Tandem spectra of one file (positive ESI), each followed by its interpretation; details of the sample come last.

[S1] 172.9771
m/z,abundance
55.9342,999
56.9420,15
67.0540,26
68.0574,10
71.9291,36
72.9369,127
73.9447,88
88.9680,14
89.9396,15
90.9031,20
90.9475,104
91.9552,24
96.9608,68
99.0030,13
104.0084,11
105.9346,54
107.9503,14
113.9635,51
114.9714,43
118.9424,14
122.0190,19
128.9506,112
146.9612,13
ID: Reads as inorganic or metal-containing ion. (p = 0.80). Eluted at 10.9 min.

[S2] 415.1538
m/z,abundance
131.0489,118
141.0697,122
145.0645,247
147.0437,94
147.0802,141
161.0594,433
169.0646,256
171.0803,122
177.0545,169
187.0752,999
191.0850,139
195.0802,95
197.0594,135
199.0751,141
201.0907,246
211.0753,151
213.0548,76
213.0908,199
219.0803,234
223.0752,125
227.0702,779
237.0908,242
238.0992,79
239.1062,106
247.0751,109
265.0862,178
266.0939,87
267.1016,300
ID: Best ion formula, uncertain: C26H23O5+. (p = 0.56). Eluted at 10.9 min.
Annotated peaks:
267.1016 = C17H15O3+
265.0862 = C17H13O3+
247.0751 = C17H11O2+
239.1062 = C16H15O2+
237.0908 = C16H13O2+
227.0702 = C14H11O3+
223.0752 = C15H11O2+
219.0803 = C16H11O+
213.0908 = C14H13O2+
213.0548 = C13H9O3+
211.0753 = C14H11O2+
201.0907 = C13H13O2+
199.0751 = C13H11O2+
197.0594 = C13H9O2+
195.0802 = C14H11O+
191.0850 = C15H11+
187.0752 = C12H11O2+
177.0545 = C10H9O3+
171.0803 = C12H11O+
169.0646 = C12H9O+
161.0594 = C10H9O2+
147.0802 = C10H11O+
147.0437 = C9H7O2+
145.0645 = C10H9O+
141.0697 = C11H9+
131.0489 = C9H7O+

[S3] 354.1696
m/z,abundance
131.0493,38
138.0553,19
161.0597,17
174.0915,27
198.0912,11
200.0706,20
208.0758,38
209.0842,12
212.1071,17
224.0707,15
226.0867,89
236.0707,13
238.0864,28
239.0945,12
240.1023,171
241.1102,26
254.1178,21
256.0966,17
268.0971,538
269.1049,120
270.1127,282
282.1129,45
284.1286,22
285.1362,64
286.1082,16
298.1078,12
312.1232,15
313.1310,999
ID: Best ion formula, uncertain: C21H24NO4+. (p = 0.78). Eluted at 10.9 min.
Annotated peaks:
313.1310 = C18H19NO4+•
270.1127 = C16H16NO3+
269.1049 = C16H15NO3+•
268.0971 = C16H14NO3+
240.1023 = C15H14NO2+
226.0867 = C14H12NO2+

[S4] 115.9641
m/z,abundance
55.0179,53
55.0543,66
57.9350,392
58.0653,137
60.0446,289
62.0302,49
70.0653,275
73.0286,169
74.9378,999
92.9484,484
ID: Likely nickel adduct ion: NiC2H4NO+. (p = 0.86). Eluted at 10.9 min.

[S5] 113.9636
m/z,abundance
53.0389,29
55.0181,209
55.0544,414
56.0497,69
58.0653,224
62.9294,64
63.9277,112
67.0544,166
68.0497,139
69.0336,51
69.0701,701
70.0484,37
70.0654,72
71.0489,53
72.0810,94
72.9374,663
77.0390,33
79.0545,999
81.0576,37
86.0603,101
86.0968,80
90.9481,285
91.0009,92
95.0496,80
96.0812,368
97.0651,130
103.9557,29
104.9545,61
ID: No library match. No formula scored well. Eluted at 10.9 min.

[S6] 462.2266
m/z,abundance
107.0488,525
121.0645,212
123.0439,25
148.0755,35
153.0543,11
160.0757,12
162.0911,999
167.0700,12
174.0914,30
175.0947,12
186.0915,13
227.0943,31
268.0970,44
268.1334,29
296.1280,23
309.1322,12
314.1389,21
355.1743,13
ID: Best ion formula, uncertain: C28H32NO5+. A better scan would help confirm this. (p = 0.75). Eluted at 10.9 min.
Annotated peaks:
268.0970 = C16H14NO3+
162.0911 = C10H12NO+
121.0645 = C8H9O+
107.0488 = C7H7O+

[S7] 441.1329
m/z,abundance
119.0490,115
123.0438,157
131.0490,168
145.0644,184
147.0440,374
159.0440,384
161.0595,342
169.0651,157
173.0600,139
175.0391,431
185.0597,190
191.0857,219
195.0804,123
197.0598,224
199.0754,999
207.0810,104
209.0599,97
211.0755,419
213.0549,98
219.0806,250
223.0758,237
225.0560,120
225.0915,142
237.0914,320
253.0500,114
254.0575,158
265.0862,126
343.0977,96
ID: Likely calcium adduct ion: CaC15H31NO9S+. (p = 0.64). Eluted at 10.9 min.

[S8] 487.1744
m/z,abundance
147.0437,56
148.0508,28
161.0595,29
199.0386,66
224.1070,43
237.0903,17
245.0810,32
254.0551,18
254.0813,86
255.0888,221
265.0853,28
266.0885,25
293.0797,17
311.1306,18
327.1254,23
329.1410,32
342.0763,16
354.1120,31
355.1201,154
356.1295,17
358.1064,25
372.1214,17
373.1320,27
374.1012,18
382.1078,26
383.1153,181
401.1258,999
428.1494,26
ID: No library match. Candidate ion formulas, none certain: C21H31N2O9S+, score 0.26. Eluted at 10.9 min.

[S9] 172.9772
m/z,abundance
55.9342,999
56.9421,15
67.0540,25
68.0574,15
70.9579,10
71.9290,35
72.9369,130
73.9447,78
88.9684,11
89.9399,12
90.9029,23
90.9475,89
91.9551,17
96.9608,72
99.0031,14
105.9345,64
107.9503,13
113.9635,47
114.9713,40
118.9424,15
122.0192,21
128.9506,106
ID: Reads as inorganic or metal-containing ion. (p = 0.80). Eluted at 11.0 min.

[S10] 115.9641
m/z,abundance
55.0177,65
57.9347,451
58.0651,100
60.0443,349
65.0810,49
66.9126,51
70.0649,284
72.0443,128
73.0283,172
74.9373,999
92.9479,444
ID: Likely nickel adduct ion: NiC2H4NO+. (p = 0.86). Eluted at 11.0 min.

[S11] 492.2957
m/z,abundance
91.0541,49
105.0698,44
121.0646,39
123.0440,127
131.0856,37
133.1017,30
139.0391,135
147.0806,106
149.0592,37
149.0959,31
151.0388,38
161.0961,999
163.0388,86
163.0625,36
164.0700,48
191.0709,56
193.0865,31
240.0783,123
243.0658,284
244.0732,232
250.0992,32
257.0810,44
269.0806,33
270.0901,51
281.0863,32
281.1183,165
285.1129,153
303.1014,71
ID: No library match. No formula scored well. Low-mass fragments fit 139.0391 C7H7O3+, 123.0440 C7H7O2+. Eluted at 11.0 min.

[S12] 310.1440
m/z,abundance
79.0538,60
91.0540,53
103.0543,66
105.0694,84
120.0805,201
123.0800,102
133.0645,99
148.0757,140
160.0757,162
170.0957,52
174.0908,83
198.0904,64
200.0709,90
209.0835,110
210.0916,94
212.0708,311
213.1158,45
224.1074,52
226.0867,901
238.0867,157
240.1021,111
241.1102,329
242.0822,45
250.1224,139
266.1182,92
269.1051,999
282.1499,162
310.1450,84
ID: Ion C19H20NO3+, likely [M+H]+ of C19H19NO3; structure open. (p = 0.84). Eluted at 11.0 min.
Annotated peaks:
310.1450 = C19H20NO3+ precursor
250.1224 = C17H16NO+
241.1102 = C15H15NO2+•
240.1021 = C15H14NO2+
238.0867 = C15H12NO2+
226.0867 = C14H12NO2+
224.1074 = C15H14NO+
212.0708 = C13H10NO2+
210.0916 = C14H12NO+
209.0835 = C14H11NO+•
200.0709 = C12H10NO2+
198.0904 = C13H12NO+
174.0908 = C11H12NO+
170.0957 = C12H12N+
160.0757 = C10H10NO+
148.0757 = C9H10NO+
133.0645 = C9H9O+
123.0800 = C8H11O+
120.0805 = C8H10N+
105.0694 = C8H9+
103.0543 = C8H7+
91.0540 = C7H7+
79.0538 = C6H7+

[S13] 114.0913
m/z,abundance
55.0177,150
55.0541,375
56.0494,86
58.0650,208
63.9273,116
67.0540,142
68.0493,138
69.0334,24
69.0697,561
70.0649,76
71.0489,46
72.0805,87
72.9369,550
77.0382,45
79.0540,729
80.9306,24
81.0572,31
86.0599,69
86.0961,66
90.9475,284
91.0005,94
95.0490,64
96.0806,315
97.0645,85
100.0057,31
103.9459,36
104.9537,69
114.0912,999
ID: Ion C6H12NO+, likely [M+H]+ of C6H11NO; structure open. (p = 0.79). Eluted at 11.0 min.
Ranked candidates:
Caprolactam, OC1=NCCCCC1 as [M+H]+ 12%
Aminocaproic acid, NCCCCCC(=O)O as [M+H-H2O]+ 4%
Leucine, CC(C)CC(N)C(=O)O as [M+H-H2O]+ 4%
3-iminohexan-2-one, CCCC(=N)C(C)=O as [M+H]+ 3%
none of these 77%
Annotated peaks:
114.0912 = C6H12NO+ precursor
97.0645 = C6H9O+
96.0806 = C6H10N+
86.0961 = C5H12N+
86.0599 = C4H8NO+
79.0540 = C6H7+
72.0805 = C4H10N+
71.0489 = C4H7O+
70.0649 = C4H8N+
69.0697 = C5H9+
68.0493 = C4H6N+
67.0540 = C5H7+
58.0650 = C3H8N+
56.0494 = C3H6N+
55.0541 = C4H7+
55.0177 = C3H3O+

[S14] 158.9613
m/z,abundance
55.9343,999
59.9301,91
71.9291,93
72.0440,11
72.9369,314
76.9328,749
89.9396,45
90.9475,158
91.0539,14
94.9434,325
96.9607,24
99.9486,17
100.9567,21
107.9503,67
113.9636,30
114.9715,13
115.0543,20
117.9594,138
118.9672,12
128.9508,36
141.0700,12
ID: Reads as inorganic or metal-containing ion. (p = 0.80). Eluted at 11.0 min.

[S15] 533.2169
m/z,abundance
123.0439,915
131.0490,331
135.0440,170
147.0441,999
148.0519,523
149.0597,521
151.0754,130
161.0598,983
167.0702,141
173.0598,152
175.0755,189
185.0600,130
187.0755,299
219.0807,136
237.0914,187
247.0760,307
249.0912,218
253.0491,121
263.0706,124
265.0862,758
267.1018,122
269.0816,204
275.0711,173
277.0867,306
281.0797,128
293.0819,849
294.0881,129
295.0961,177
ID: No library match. Candidate ion formulas, none certain: C26H38NaO8S+, score 0.11. Low-mass fragments fit 167.0702 C9H11O3+, 151.0754 C9H11O2+, 123.0439 C7H7O2+. Eluted at 11.0 min.

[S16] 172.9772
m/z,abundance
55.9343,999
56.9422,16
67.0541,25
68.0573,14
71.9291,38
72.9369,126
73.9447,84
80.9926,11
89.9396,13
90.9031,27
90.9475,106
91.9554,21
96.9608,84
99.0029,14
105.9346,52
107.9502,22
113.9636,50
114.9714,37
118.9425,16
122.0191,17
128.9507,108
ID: Reads as inorganic or metal-containing ion. (p = 0.80). Eluted at 11.0 min.

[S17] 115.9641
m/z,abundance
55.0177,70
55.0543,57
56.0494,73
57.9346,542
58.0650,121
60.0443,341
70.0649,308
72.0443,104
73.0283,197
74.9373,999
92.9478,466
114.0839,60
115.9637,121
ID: Likely nickel adduct ion: NiC2H4NO+. (p = 0.86). Eluted at 11.0 min.

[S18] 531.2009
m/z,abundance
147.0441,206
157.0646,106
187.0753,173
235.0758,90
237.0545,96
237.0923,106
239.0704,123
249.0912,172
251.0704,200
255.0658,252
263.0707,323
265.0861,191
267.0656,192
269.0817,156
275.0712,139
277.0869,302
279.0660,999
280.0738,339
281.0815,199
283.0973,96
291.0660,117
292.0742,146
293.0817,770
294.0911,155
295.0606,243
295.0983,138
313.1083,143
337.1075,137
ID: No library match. Candidate ion formulas, none certain: C26H36NaO8S+, score 0.10. Eluted at 11.0 min.

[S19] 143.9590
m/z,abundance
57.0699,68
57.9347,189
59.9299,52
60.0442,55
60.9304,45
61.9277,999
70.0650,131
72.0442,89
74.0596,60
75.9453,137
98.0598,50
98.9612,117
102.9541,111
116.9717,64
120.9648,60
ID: Reads as inorganic or metal-containing ion. (p = 0.80). Eluted at 11.0 min.

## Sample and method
Source: Piper
MS platform: Orbitrap ID-X
Preparation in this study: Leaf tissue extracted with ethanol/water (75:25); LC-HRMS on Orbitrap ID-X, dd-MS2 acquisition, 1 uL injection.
Sample metadata: material: leaf; extract: ethanol/water 75:25; method: LC-HRMS Orbitrap ID-X, dd-MS2, 1 uL injection
Study: Piper Plants LC-HRMS Screening
Accession: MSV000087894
